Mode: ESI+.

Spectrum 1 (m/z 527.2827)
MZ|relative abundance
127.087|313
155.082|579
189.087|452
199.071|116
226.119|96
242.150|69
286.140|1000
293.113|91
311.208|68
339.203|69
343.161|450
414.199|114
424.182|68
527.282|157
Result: Likely formula C23H38N6O8 ([M+H]+, ion C23H39N6O8+). Likely class: Polypeptides. (p = 0.84). Eluted at 43 s.

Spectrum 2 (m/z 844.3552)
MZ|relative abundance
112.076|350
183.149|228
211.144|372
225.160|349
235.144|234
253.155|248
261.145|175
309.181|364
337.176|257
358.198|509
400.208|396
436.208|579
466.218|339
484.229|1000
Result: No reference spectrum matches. No formula scored well. By mass alone: 112.076 C6H10NO+. Eluted at 140 s.

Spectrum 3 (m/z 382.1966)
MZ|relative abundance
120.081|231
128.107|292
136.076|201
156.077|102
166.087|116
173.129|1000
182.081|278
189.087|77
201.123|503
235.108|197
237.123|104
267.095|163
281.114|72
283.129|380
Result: Main product ions: 283.129 C13H19N2O5+, 201.123 C9H17N2O3+, 173.129 C8H17N2O2+. Tentatively Val-Thr-Tyr, CC(C)C(N)C(=O)NC(C(=O)NC(Cc1ccc(O)cc1)C(=O)O)C(C)O or a related isomer (C18H27N3O6, [M+H]+). (p = 0.51). Eluted at 85 s.
Ranked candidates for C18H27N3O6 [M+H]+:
Val-Thr-Tyr, CC(C)C(N)C(=O)NC(C(=O)NC(Cc1ccc(O)cc1)C(=O)O)C(C)O (28%)
other (72%)

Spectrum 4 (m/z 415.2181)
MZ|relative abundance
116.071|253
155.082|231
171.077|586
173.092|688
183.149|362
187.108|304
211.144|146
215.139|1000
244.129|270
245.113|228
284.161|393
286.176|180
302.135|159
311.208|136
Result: Likely formula C18H30N4O7 ([M+H]+, ion C18H31N4O7+). A better scan would help confirm this. (p = 0.88). Eluted at 71 s.

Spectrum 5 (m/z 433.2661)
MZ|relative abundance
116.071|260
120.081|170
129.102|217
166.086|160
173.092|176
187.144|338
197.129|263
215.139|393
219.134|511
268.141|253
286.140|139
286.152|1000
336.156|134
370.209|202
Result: Peaks explained: 219.134 C9H19N2O4+, 215.139 C10H19N2O3+, 197.129 C10H17N2O2+, 187.144 C9H19N2O2+. Best ion formula, uncertain: C19H37N4O7+. (p = 0.82). Eluted at 117 s.

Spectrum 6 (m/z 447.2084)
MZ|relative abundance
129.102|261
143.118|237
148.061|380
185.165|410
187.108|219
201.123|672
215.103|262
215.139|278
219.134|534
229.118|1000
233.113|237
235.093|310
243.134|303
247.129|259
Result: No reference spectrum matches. Candidate ion formulas, none certain: C18H31N4O9+ 0.34. By mass alone: 148.061 C5H10NO4+, 143.118 C7H15N2O+. Eluted at 41 s.

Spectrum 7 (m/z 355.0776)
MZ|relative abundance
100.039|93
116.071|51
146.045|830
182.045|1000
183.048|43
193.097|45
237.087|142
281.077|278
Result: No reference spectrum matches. Candidate ion formulas, none certain: C14H15N2O9+ 0.79; C15H19N2O4S2+ 0.21. If right, neutral C14H14N2O9, [M+H]+. If C14H15N2O9+: main product ions: 281.077 C12H13N2O6+, 237.087 C11H13N2O4+, 182.045 C8H8NO4+, 146.045 C5H8NO4+, 116.071 C5H10NO2+, 100.039 C4H6NO2+. Precursor loses C2H2O3 to 281.077. Eluted at 108 s.

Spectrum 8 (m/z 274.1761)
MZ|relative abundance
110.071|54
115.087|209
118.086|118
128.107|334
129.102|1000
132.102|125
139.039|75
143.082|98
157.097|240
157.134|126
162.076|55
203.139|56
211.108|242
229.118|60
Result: Main product ions: 211.108 C10H15N2O3+, 128.107 C7H14NO+. Best ion formula, uncertain: C12H24N3O4+. Likely class: Carboxylic acids and derivatives. (p = 0.59). Eluted at 49 s.
Ranked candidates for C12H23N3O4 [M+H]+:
Gly-Val-Val, CC(C)C(NC(=O)C(NC(=O)CN)C(C)C)C(=O)O (14%)
other (86%)

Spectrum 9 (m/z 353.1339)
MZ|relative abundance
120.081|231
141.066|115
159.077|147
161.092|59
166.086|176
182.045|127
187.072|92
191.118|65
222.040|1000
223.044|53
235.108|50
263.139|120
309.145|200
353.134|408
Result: Assigned ions: 309.145 C15H21N2O5+, 222.040 C10H8NO5+, 166.086 C9H12NO2+, 159.077 C6H11N2O3+. Likely formula C16H20N2O7 ([M+H]+, ion C16H21N2O7+). (p = 0.84). Eluted at 86 s.

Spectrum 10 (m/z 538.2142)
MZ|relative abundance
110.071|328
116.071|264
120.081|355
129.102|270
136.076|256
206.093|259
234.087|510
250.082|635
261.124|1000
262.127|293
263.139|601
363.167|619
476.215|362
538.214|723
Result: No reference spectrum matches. Candidate ion formulas, none certain: C23H32N5O10+ 0.11. By mass alone: 136.076 C8H10NO+, 116.071 C5H10NO2+, 110.071 C5H8N3+. Eluted at 133 s.

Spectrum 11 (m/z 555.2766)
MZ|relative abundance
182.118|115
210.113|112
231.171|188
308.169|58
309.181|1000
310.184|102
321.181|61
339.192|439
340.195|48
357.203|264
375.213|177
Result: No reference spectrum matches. No formula scored well. Precursor loses C6H12O6 to 375.213, C12H20O10 to 231.171. Eluted at 68 s.

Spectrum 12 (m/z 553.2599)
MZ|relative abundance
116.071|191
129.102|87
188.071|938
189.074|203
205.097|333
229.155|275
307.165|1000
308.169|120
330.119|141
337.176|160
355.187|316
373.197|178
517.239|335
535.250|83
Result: Likely formula C22H38N6O9 ([M+Na]+, ion C22H38N6NaO9+). Another ion of the same compound would help confirm this. (p = 0.81). Eluted at 62 s.

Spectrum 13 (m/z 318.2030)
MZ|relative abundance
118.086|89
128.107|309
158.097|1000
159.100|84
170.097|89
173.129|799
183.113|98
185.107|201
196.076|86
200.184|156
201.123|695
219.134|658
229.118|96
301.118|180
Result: Best ion formula, uncertain: C14H28N3O5+. (p = 0.63). Eluted at 82 s.

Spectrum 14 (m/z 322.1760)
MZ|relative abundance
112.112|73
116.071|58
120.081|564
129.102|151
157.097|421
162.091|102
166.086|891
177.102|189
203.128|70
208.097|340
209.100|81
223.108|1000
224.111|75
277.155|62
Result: Likely Val-Gly-Phe, CC(C)C(N)C(=O)NCC(=O)NC(Cc1ccccc1)C(=O)O or a close isomer (C16H23N3O4, [M+H]+). Likely class: Polypeptides. (p = 0.71). Eluted at 135 s.
Ranked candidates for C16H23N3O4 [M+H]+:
Val-Gly-Phe, CC(C)C(N)C(=O)NCC(=O)NC(Cc1ccccc1)C(=O)O (71%)
other (29%)

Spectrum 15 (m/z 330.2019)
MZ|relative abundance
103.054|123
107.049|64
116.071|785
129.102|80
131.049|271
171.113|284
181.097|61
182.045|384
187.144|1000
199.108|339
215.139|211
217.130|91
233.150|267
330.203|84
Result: Assigned ions: 199.108 C9H15N2O3+, 187.144 C9H19N2O2+, 116.071 C5H10NO2+. Best ion formula, uncertain: C15H28N3O5+. (p = 0.58). Eluted at 94 s.
Ranked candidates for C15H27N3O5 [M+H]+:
Ile-Thr-Pro, CCC(C)C(N)C(=O)NC(C(=O)N1CCCC1C(=O)O)C(C)O (20%)
Leu-Thr-Pro, CC(C)CC(N)C(=O)NC(C(=O)N1CCCC1C(=O)O)C(C)O (10%)
Thr-Ile-Pro, CCC(C)C(NC(=O)C(N)C(C)O)C(=O)N1CCCC1C(=O)O (7%)
Thr-Leu-Pro, CC(C)CC(NC(=O)C(N)C(C)O)C(=O)N1CCCC1C(=O)O (5%)
other (58%)

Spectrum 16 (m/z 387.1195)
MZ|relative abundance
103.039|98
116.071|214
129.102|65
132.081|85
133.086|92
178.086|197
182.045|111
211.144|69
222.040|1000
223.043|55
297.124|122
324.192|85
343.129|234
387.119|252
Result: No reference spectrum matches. Candidate ion formulas, none certain: C19H19N2O7+ 0.20. Precursor loses CO2 to 343.129. By mass alone: 133.086 C6H13O3+, 132.081 C9H10N+, 116.071 C5H10NO2+, 103.039 C4H7O3+. Eluted at 121 s.

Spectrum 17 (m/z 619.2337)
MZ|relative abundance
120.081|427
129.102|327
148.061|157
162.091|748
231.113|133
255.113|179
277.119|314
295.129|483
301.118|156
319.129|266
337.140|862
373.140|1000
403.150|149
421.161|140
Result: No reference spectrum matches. No formula scored well. Precursor loses C12H20O10 to 295.129. By mass alone: 148.061 C5H10NO4+. Eluted at 114 s.

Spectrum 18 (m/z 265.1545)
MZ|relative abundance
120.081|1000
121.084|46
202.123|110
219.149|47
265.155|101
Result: Main product ions: 219.149 C13H19N2O+, 202.123 C13H16NO+. Likely Phenylalanylvaline, CC(C)C(NC(=O)C(N)Cc1ccccc1)C(=O)O or a close isomer (C14H20N2O3, [M+H]+). Likely class: Carboxylic acids and derivatives. (p = 0.81). Eluted at 89 s.
Ranked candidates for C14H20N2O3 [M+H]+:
Phenylalanylvaline, CC(C)C(NC(=O)C(N)Cc1ccccc1)C(=O)O (81%)
other (19%)

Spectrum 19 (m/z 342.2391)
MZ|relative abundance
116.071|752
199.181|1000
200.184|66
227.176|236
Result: Tentatively Ile-Ile-Pro, CCC(C)C(N)C(=O)NC(C(=O)N1CCCC1C(=O)O)C(C)CC or a related isomer (C17H31N3O4, [M+H]+). (p = 0.52). Eluted at 125 s.
Ranked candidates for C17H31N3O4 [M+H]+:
Ile-Ile-Pro, CCC(C)C(N)C(=O)NC(C(=O)N1CCCC1C(=O)O)C(C)CC (10%)
Ile-Leu-Pro, CCC(C)C(N)C(=O)NC(CC(C)C)C(=O)N1CCCC1C(=O)O (7%)
Leu-Leu-Pro, CC(C)CC(N)C(=O)NC(CC(C)C)C(=O)N1CCCC1C(=O)O (6%)
Leu-Ile-Pro, CCC(C)C(NC(=O)C(N)CC(C)C)C(=O)N1CCCC1C(=O)O (6%)
other (71%)

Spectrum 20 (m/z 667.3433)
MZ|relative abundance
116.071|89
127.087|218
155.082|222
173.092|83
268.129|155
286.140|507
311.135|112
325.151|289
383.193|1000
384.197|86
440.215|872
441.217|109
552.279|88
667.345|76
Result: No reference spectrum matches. No formula scored well. By mass alone: 173.092 C7H13N2O3+, 155.082 C7H11N2O2+, 127.087 C6H11N2O+, 116.071 C5H10NO2+. Eluted at 90 s.

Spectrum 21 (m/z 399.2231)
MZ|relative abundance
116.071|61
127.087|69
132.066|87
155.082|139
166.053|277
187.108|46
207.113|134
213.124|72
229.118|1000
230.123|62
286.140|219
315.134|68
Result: Assigned ions: 286.140 C12H20N3O5+, 229.118 C10H17N2O4+, 155.082 C7H11N2O2+. Likely formula C18H30N4O6 ([M+H]+, ion C18H31N4O6+). Likely class: Polypeptides. (p = 0.90). Eluted at 52 s.

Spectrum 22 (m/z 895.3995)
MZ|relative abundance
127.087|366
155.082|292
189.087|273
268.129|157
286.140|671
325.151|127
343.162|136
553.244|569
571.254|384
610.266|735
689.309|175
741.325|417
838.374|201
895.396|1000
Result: Tentatively CSCCC(NC(=O)C1CCCN1C(=O)CNC(=O)C1CC(O)CN1C(=O)C1CCCN1C(=O)CN)C(=O)NCC(=O)N1CCCC1C(=O)N1CC(O)CC1C(=O)NCC(=O)O or a related isomer (C38H58N10O13S, [M+H]+). (p = 0.51). Eluted at 107 s.
Ranked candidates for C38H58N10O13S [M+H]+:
CSCCC(NC(=O)C1CCCN1C(=O)CNC(=O)C1CC(O)CN1C(=O)C1CCCN1C(=O)CN)C(=O)NCC(=O)N1CCCC1C(=O)N1CC(O)CC1C(=O)NCC(=O)O (27%)
CSCCC(NC(=O)CNC(=O)C1CCCN1C(=O)C1CC(O)CN1C(=O)CN)C(=O)N1CCCC1C(=O)NCC(=O)N1CC(O)CC1C(=O)N1CCCC1C(=O)NCC(=O)O (3%)
other (70%)

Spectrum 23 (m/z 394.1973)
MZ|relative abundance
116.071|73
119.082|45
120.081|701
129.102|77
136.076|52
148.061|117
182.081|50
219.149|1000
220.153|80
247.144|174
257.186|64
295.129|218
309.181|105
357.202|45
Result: Peaks explained: 295.129 C14H19N2O5+, 247.144 C14H19N2O2+, 219.149 C13H19N2O+. Tentatively Val-Phe-Glu, CC(C)C(N)C(=O)NC(Cc1ccccc1)C(=O)NC(CCC(=O)O)C(=O)O or a related isomer (C19H27N3O6, [M+H]+). Likely class: Polypeptides. (p = 0.66). Eluted at 88 s.
Ranked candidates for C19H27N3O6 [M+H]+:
Val-Phe-Glu, CC(C)C(N)C(=O)NC(Cc1ccccc1)C(=O)NC(CCC(=O)O)C(=O)O (66%)
Phe-Val-Glu, CC(C)C(NC(=O)C(N)Cc1ccccc1)C(=O)NC(CCC(=O)O)C(=O)O (4%)
other (30%)

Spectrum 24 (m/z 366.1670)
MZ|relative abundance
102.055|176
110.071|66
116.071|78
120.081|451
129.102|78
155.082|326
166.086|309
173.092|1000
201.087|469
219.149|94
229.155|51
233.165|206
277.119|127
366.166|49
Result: Fragments: 201.087 C8H13N2O4+, 173.092 C7H13N2O3+, 166.086 C9H12NO2+, 155.082 C7H11N2O2+. Tentatively Glu-Ala-Phe, CC(NC(=O)C(N)CCC(=O)O)C(=O)NC(Cc1ccccc1)C(=O)O or a related isomer (C17H23N3O6, [M+H]+). (p = 0.52). Eluted at 102 s.
Ranked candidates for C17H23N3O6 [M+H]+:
Glu-Ala-Phe, CC(NC(=O)C(N)CCC(=O)O)C(=O)NC(Cc1ccccc1)C(=O)O (18%)
Ala-Glu-Phe, CC(N)C(=O)NC(CCC(=O)O)C(=O)NC(Cc1ccccc1)C(=O)O (9%)
other (73%)

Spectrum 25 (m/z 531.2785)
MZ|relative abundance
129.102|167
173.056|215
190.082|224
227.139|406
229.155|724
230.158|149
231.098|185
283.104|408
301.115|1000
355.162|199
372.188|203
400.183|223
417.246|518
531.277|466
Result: Main product ions: 417.246 C17H33N6O6+, 301.115 C11H17N4O6+, 283.104 C11H15N4O5+, 229.155 C11H21N2O3+. Likely formula C22H38N6O9 ([M+H]+, ion C22H39N6O9+). (p = 0.88). Eluted at 122 s.

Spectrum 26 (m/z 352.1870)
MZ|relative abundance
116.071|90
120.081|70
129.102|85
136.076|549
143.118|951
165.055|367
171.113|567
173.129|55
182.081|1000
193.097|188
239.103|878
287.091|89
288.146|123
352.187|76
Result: Peaks explained: 239.103 C11H15N2O4+, 182.081 C9H12NO3+, 143.118 C7H15N2O+. Tentatively Leu-Gly-Tyr, CC(C)CC(N)C(=O)NCC(=O)NC(Cc1ccc(O)cc1)C(=O)O or a related isomer (C17H25N3O5, [M+H]+). Likely class: Polypeptides. (p = 0.50). Eluted at 109 s.

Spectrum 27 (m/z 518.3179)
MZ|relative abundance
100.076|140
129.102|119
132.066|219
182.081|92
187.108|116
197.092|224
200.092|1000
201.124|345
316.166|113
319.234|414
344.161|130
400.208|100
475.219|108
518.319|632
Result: Best ion formula, uncertain: C23H44N5O8+. (p = 0.58). Eluted at 126 s.

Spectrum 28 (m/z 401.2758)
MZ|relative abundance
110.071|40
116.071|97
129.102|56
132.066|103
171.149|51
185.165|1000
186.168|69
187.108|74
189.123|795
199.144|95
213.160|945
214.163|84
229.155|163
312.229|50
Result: Main product ions: 213.160 C11H21N2O2+, 185.165 C10H21N2O+. Likely formula C19H36N4O5 ([M+H]+, ion C19H37N4O5+). (p = 0.75). Eluted at 116 s.

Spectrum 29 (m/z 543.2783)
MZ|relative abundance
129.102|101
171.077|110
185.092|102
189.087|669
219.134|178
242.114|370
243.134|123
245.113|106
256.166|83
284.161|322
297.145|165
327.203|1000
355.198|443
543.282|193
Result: Assigned ions: 327.203 C15H27N4O4+, 189.087 C7H13N2O4+. Likely formula C23H38N6O9 ([M+H]+, ion C23H39N6O9+). (p = 0.87). Eluted at 70 s.

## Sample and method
Organism: Streptomyces sp. YR375
Acquired on: Q Exactive
Preparation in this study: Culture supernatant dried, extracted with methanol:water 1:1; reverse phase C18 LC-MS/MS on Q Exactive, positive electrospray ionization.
Material: culture supernatant
Extract: methanol-water (1:1)
Medium: R2A
Strain: Streptomyces sp. YR375
Method: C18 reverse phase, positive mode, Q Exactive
Study: Populus trees 153 microbial isolates
Keywords: Populus tree, Plant-microbiome
